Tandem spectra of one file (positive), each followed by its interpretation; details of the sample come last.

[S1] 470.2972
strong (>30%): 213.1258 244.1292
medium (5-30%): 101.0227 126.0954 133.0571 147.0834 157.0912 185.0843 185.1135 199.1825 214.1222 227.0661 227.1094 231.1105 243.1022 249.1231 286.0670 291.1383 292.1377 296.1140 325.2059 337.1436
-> No formula scored well. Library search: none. Elutes at 2.2 min.

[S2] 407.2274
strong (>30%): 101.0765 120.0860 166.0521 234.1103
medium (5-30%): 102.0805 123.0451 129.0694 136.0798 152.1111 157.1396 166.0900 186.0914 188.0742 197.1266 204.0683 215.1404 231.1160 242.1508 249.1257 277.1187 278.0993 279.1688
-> The ion is C20H31N4O5+. This ion alone may not settle the call. Elutes at 3.1 min.

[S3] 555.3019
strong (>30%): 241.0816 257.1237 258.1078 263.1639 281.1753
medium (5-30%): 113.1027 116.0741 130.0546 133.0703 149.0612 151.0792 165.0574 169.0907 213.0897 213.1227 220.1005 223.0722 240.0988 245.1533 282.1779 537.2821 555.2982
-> No formula scored well. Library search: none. Elutes at 3.3 min.

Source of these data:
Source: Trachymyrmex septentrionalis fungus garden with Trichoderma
MS platform: impact
Study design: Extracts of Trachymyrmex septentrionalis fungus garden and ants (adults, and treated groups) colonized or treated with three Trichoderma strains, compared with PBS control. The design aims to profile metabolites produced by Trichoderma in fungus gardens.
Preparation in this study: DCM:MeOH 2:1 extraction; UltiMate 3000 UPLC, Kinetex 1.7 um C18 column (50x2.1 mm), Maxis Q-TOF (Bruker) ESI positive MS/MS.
Treatment: Trichoderma sp. JKS1879
Extract: dichloromethane-methanol 2:1
Material: fungus garden
Project: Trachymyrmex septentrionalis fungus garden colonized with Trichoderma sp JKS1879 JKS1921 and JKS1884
Tags: Fungus garden, Trichoderma
